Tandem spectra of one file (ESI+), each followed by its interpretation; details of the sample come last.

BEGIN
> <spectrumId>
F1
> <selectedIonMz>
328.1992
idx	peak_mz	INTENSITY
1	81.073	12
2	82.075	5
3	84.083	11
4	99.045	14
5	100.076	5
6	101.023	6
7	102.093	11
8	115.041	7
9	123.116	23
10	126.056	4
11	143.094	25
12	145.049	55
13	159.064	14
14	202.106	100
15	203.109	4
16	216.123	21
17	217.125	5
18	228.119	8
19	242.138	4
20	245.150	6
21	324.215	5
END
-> Fragments with one fitting formula: 123.116 C9H15+, 101.023 C4H5O3+, 100.076 C5H10NO+. It comes off at 3.2 min.

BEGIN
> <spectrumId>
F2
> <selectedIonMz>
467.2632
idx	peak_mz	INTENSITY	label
1	190.120	5
2	382.208	42	C20H29N3NaO3+
3	383.215	12
4	465.237	3
5	467.263	100	C24H36N4NaO4+ precursor
END
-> Best ion formula, uncertain: C24H36N4NaO4+. (p = 0.56). It comes off at 3.3 min.
Candidates for C24H36N4O4 [M+Na]+, with the chance of each: CCCNC(=O)N(C)CC1Oc2ncc(C3=CCCC3)cc2C(=O)N(C(C)CO)CC1C, p=0.07; CC(C)NC(=O)N1CCC(CC(=O)O)C(CCN2CC3CC(C2)c2cccc(=O)n2C3)C1, p=0.04; something else, p=0.89

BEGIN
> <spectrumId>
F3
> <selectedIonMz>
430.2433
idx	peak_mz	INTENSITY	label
1	81.072	4
2	84.082	3
3	99.046	8
4	102.092	6
5	115.040	12	C5H7O3+ from *C(=O)CCC(=O)OC
6	123.117	21	C9H15+
7	159.065	36	C7H11O4+ from *CCOC(=O)CCC(=O)OC
8	160.070	4
9	176.091	4
10	202.106	4
11	216.122	100	C10H18NO4+
12	217.125	12
13	242.138	6	C12H20NO4+
14	430.242	10	C21H36NO8+ precursor
END
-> Likely COC(=O)CCC(=O)OCCN1C(C)(C)CC(OC(=O)CCC(=O)OC)CC1(C)C (C21H35NO8, [M+H]+). Likely class: Carboxylic acids and derivatives. (p = 0.78). It comes off at 3.4 min.
Candidates for C21H35NO8 [M+H]+, with the chance of each: COC(=O)CCC(=O)OCCN1C(C)(C)CC(OC(=O)CCC(=O)OC)CC1(C)C, p=0.78; something else, p=0.22

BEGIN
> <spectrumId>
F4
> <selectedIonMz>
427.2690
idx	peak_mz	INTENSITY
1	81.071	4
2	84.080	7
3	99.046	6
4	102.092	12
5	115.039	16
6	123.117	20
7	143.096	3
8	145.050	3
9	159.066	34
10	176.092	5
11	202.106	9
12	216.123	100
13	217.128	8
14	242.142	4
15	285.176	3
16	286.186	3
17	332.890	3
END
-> Fragments with one fitting formula: 123.117 C9H15+, 115.039 C5H7O3+, 102.092 C5H12NO+, 84.080 C5H10N+. It comes off at 3.4 min.

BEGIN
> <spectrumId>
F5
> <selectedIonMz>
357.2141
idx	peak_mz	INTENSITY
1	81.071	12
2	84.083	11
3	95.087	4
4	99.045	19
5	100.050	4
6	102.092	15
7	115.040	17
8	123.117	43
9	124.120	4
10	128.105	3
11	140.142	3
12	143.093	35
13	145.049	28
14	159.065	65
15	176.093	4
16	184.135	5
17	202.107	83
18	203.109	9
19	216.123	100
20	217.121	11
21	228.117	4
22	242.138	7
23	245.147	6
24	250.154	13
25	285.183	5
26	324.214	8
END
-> Likely magnesium adduct ion: MgC17H34N2O2Cl+. (p = 0.51). It comes off at 3.4 min.

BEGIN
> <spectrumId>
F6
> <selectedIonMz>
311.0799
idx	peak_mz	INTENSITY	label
1	92.051	19
2	108.045	34	C6H6NO+
3	110.060	3
4	125.058	2
5	127.050	4
6	141.053	3
7	154.061	10	C6H8N3O2+ from *Nc1cc(OC)nc(OC)n1
8	155.068	8
9	156.011	41	C6H6NO2S+ from *S(=O)(=O)c1ccc(N)cc1
10	156.076	100	C6H10N3O2+ from *Nc1cc(OC)nc(OC)n1
11	157.014	3
12	157.079	6
13	173.058	7
14	218.022	8	C6H8N3O4S+ from *S(=O)(=O)Nc1cc(OC)nc(OC)n1
15	230.079	4
16	245.102	12	C12H13N4O2+
17	311.080	22	C12H15N4O4S+ precursor
END
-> Likely Sulfadimethoxine, COc1cc(NS(=O)(=O)c2ccc(N)cc2)nc(OC)n1 (C12H14N4O4S, [M+H]+). Likely class: Benzene and substituted derivatives. (p = 0.79). It comes off at 3.8 min.
Candidates for C12H14N4O4S [M+H]+, with the chance of each: Sulfadimethoxine, COc1cc(NS(=O)(=O)c2ccc(N)cc2)nc(OC)n1, p=0.79; sulphamoprine, COc1cc(OC)nc(NS(=O)(=O)c2ccc(N)cc2)n1, p=0.09; Sulfadoxine, COc1ncnc(NS(=O)(=O)c2ccc(N)cc2)c1OC, p=0.05; something else, p=0.07

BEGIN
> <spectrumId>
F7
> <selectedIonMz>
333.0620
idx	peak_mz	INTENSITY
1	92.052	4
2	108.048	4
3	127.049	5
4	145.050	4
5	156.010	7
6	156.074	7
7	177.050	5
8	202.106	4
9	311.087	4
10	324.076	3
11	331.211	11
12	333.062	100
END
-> Ion C12H14N4NaO4S+, likely [M+Na]+ of C12H14N4O4S; structure open. It comes off at 3.8 min.

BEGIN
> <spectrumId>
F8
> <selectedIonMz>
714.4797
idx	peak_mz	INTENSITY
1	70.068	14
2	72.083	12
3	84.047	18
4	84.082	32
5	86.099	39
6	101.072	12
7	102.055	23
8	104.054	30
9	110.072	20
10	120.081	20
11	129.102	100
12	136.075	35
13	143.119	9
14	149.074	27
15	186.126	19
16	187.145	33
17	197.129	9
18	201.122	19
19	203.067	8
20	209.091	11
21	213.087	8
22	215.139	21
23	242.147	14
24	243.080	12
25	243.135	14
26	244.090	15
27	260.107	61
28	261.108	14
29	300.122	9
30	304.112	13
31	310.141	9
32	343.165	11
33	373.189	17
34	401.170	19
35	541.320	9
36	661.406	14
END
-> Fragments with one fitting formula: 120.081 C8H10N+, 102.055 C4H8NO2+, 101.072 C4H9N2O+. It comes off at 3.9 min.

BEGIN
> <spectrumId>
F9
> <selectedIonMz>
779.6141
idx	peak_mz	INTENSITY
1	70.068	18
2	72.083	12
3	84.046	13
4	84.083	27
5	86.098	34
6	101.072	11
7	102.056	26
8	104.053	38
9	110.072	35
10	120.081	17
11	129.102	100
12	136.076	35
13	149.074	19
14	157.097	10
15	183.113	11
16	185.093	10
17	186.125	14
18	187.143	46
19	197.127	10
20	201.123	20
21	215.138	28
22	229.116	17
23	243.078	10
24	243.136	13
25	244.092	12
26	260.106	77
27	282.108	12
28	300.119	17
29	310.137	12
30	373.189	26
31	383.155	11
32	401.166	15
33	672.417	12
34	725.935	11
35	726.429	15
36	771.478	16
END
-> Fragments with one fitting formula: 157.097 C7H13N2O2+, 120.081 C8H10N+. It comes off at 3.9 min.

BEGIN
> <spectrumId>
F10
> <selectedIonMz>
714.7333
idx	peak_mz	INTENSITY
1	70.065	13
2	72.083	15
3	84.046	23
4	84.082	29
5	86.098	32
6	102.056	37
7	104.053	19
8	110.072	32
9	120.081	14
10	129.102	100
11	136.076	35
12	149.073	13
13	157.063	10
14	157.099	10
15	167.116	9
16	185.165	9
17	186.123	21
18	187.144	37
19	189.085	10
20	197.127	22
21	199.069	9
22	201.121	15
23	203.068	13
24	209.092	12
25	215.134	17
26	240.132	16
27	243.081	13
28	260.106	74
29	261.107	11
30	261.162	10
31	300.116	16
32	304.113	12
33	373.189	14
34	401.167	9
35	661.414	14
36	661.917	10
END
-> Fragments with one fitting formula: 136.076 C8H10NO+, 129.102 C6H13N2O+, 120.081 C8H10N+, 70.065 C4H8N+. It comes off at 3.9 min.

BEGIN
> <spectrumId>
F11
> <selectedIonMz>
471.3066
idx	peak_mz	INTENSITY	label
1	84.082	8
2	102.092	100	C5H12NO+
3	103.095	5
4	123.117	30	C9H15+
5	128.107	11	C7H14NO+
6	184.168	7
7	302.196	4
8	424.300	6
9	471.306	39	C24H43N2O7+ precursor
END
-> Ion C24H43N2O7+, likely [M+H]+ of C24H42N2O7; structure open. (p = 0.80). It comes off at 4.6 min.

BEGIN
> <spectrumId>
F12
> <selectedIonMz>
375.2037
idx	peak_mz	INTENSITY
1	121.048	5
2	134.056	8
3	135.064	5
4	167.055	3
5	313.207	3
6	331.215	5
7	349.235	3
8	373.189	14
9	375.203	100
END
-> Composition C22H28N2NaO2+; not identified further. This ion alone may not settle the call. It comes off at 4.7 min.

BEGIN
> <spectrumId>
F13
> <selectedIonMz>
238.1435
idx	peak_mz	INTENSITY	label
1	106.066	4	C7H8N+
2	108.082	5	C7H10N+
3	109.064	11
4	136.076	6	C8H10NO+
5	136.112	33	C9H14N+
6	137.097	8	C9H13O+
7	148.075	18	C9H10NO+
8	150.127	6
9	178.123	100	C11H16NO+
10	179.129	12
11	238.143	11	C13H20NO3+ precursor
END
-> Ion C13H20NO3+, likely [M+H]+ of C13H19NO3; structure open. (p = 0.85). It comes off at 4.8 min.

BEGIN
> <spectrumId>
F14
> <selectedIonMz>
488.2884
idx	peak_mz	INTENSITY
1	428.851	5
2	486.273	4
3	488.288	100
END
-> Best ion formula, uncertain: C28H39N3NaO3+. This scan alone may not settle the call. It comes off at 5.0 min.

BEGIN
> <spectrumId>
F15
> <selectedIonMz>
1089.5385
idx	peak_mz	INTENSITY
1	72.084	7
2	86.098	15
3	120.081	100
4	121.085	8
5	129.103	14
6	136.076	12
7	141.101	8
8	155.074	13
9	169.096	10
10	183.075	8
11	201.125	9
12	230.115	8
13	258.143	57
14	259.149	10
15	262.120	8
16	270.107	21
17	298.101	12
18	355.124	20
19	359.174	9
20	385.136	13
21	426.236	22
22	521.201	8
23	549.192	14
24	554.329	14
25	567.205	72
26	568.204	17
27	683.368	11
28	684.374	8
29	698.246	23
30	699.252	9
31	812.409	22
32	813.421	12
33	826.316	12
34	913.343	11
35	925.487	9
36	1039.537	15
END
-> Fragments with one fitting formula: 136.076 C8H10NO+, 120.081 C8H10N+. It comes off at 5.0 min.

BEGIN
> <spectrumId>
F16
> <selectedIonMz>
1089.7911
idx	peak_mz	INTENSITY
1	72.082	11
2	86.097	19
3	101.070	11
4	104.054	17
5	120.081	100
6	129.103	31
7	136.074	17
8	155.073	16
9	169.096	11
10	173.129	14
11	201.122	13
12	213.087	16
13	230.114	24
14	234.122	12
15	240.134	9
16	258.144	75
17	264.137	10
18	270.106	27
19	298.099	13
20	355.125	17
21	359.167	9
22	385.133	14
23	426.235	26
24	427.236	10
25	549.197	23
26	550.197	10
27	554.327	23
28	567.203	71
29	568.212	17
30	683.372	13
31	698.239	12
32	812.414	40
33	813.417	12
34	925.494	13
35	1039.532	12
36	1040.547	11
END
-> Fragments with one fitting formula: 129.103 C6H13N2O+, 120.081 C8H10N+, 101.070 C4H9N2O+, 86.097 C5H12N+. It comes off at 5.0 min.

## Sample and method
Source: Mus musculus
MS platform: impact
Preparation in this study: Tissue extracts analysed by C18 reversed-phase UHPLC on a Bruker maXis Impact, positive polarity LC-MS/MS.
Material: vagina
Treatment: GBS colonization
Method: C18 RP-UHPLC positive maXis Impact
Repository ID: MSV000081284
